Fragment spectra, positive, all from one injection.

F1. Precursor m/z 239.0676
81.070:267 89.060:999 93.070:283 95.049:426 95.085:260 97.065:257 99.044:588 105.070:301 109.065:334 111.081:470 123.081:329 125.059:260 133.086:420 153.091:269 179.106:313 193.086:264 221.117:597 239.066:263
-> Likely formula C10H16O4 ([M+K]+, ion C10H16KO4+). Confidence 0.77. tR 1.5 min.
Peak assignments: 239.066 C10H16KO4+ (precursor) | 153.091 C9H13O2+ (loss of CH3KO2) | 125.059 C7H9O2+ | 111.081 C7H11O+ | 109.065 C7H9O+ | 105.070 C8H9+ | 99.044 C5H7O2+ | 97.065 C6H9O+ | 95.085 C7H11+ | 95.049 C6H7O+ | 93.070 C7H9+ | 89.060 C4H9O2+ | 81.070 C6H9+

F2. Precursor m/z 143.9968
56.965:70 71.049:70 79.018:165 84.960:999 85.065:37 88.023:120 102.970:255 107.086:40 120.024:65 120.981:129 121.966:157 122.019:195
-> Likely inorganic or metal-containing ion. A better scan would help confirm this. Confidence 0.78. tR 1.5 min.

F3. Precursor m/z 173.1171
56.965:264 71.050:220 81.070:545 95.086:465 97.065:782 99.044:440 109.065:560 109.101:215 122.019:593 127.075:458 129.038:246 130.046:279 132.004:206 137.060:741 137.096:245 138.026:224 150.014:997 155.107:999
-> Likely formula C9H16O3 ([M+H]+, ion C9H17O3+). Confidence 0.85. tR 1.5 min.
Peak assignments: 155.107 C9H15O2+ (loss of H2O) | 137.096 C9H13O+ (loss of 2 H2O) | 127.075 C7H11O2+ (loss of C2H6O) | 109.101 C8H13+ (loss of CH2O2 + H2O) | 109.065 C7H9O+ (loss of C2H8O2) | 99.044 C5H7O2+ (loss of C4H10O) | 97.065 C6H9O+ (loss of C3H8O2) | 95.086 C7H11+ (loss of C2H6O3) | 81.070 C6H9+ (loss of C3H8O3) | 71.050 C4H7O+

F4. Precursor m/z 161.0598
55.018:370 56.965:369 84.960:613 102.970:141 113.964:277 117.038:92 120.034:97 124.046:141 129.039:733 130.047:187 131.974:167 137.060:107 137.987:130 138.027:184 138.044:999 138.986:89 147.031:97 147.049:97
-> Ion formula probably C10H9O2+. This ion alone may not settle the call. Some main peaks are unassigned, so the spectrum may be mixed. tR 1.5 min.

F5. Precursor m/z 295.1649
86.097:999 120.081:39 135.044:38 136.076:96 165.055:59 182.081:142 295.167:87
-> Tentatively H-Leu-Tyr-OH, CC(C)CC(N)C(=O)NC(Cc1ccc(O)cc1)C(=O)O or a related isomer (C15H22N2O4, [M+H]+). Confidence 0.64. tR 1.5 min.
Peak assignments: 295.167 C15H23N2O4+ (precursor) | 182.081 C9H12NO3+ | 165.055 C9H9O3+ | 136.076 C8H10NO+ | 86.097 C5H12N+
Chance of each structure for C15H22N2O4 [M+H]+: H-Leu-Tyr-OH, CC(C)CC(N)C(=O)NC(Cc1ccc(O)cc1)C(=O)O 64% | Ile-Tyr, CCC(C)C(N)C(=O)NC(Cc1ccc(O)cc1)C(=O)O 11% | not listed 25%

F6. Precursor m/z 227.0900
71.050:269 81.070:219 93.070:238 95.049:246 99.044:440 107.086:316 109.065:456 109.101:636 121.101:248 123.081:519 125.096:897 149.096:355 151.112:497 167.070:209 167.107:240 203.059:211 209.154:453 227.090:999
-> Likely formula C9H16O5 ([M+Na]+, ion C9H16NaO5+). This ion alone may not settle the call. Confidence 0.87. tR 1.5 min.
Peak assignments: 227.090 C9H16NaO5+ (precursor) | 167.070 C9H11O3+ (loss of H5NaO2) | 109.101 C8H13+ | 109.065 C7H9O+ | 107.086 C8H11+ | 99.044 C5H7O2+ | 95.049 C6H7O+ | 93.070 C7H9+ | 81.070 C6H9+ | 71.050 C4H7O+

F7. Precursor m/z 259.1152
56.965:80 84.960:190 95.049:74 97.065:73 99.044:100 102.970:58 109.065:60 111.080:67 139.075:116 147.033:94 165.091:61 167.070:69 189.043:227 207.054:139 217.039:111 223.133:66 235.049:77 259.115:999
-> Fragments with one fitting formula: 109.065 C7H9O+, 97.065 C6H9O+, 95.049 C6H7O+. tR 1.5 min.

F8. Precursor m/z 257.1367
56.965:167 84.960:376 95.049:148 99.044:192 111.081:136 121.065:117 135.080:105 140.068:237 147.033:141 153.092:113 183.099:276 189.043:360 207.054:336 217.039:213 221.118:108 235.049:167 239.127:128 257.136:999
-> Mass differences fit H2O to 239.127. Fragments with one fitting formula: 111.081 C7H11O+, 99.044 C5H7O2+, 95.049 C6H7O+. tR 1.5 min.

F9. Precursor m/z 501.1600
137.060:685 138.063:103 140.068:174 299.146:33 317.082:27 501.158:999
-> Tentatively Kelampayoside A, COc1cc(OC2OC(COC3OCC(O)(CO)C3O)C(O)C(O)C2O)cc(OC)c1OC or a related isomer (C20H30O13, [M+Na]+). Confidence 0.65. tR 1.5 min.
Peak assignments: 501.158 C20H30NaO13+ (precursor) | 299.146 C13H24NaO6+ | 137.060 C8H9O2+
Chance of each structure for C20H30O13 [M+Na]+: Kelampayoside A, COc1cc(OC2OC(COC3OCC(O)(CO)C3O)C(O)C(O)C2O)cc(OC)c1OC 14% | COc1cc(OC2OC(COC3OCC(O)C(O)C3O)C(O)C(O)C2O)cc(OC)c1OC 4% | not listed 82%

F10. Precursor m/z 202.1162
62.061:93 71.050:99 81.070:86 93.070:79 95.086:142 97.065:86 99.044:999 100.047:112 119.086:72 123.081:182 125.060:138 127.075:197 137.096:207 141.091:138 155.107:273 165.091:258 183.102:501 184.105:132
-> Likely formula C10H16O4 ([M+H]+, ion C10H17O4+). The selected precursor is its M+1 isotope peak. Confidence 0.83. tR 1.5 min.

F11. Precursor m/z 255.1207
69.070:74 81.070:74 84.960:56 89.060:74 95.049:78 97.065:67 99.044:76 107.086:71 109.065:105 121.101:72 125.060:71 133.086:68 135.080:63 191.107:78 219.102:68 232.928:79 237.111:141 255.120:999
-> Likely formula C11H20O5 ([M+Na]+, ion C11H20NaO5+). A better scan would help confirm this. Confidence 0.75. tR 1.6 min.
Peak assignments: 255.120 C11H20NaO5+ (precursor) | 125.060 C7H9O2+ | 109.065 C7H9O+ | 107.086 C8H11+ | 99.044 C5H7O2+ | 97.065 C6H9O+ | 95.049 C6H7O+ | 89.060 C4H9O2+ | 81.070 C6H9+ | 69.070 C5H9+

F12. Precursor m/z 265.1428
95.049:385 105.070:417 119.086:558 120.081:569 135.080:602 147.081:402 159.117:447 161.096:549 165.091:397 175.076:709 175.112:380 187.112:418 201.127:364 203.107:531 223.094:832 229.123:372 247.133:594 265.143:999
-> Mass differences fit H2O to 247.133, CH2O2 + H2O to 201.127, C6H10O4 to 119.086. Fragments with one fitting formula: 159.117 C12H15+, 120.081 C8H10N+, 119.086 C9H11+, 105.070 C8H9+, 95.049 C6H7O+. Often a marker: 120.081 (phenylalanine immonium); isomers are possible. tR 1.6 min.

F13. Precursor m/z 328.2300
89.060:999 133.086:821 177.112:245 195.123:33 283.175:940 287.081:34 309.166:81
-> Fragments with one fitting formula: 89.060 C4H9O2+. Often a marker: 89.060 (polyethylene glycol unit); isomers are possible. tR 1.6 min.

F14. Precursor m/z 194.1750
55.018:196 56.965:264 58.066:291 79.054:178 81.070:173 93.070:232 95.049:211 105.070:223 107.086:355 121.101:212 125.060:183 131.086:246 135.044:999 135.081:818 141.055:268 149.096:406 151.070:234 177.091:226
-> Unassigned. tR 1.6 min.

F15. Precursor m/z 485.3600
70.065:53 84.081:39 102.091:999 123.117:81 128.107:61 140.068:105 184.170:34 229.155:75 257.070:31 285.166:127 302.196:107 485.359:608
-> Tentatively CC1(C)CC(OC(=O)CCC(=O)OC2CC(C)(C)N(CCO)C(C)(C)C2)CC(C)(C)N1CCO (C26H48N2O6, [M+H]+). Confidence 0.70. tR 1.6 min.
Peak assignments: 485.359 C26H49N2O6+ (precursor) | 302.196 C15H28NO5+ | 229.155 C11H21N2O3+ | 128.107 C7H14NO+ | 123.117 C9H15+ | 102.091 C5H12NO+ | 70.065 C4H8N+
Chance of each structure for C26H48N2O6 [M+H]+: CC1(C)CC(OC(=O)CCC(=O)OC2CC(C)(C)N(CCO)C(C)(C)C2)CC(C)(C)N1CCO 70% | CCON1C(C)(C)CC(OC(=O)CCC(=O)OC2CC(C)(C)N(OCC)C(C)(C)C2)CC1(C)C 4% | not listed 26%

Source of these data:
Organism: Homo sapiens
Acquired on: Q Exactive
Sample: method: C18 positive ESI, Q Exactive; extract: ethanol-water (9:1); material: oral cavity; clinical group: healthy
Study: Amerindians UrbanizationGradient
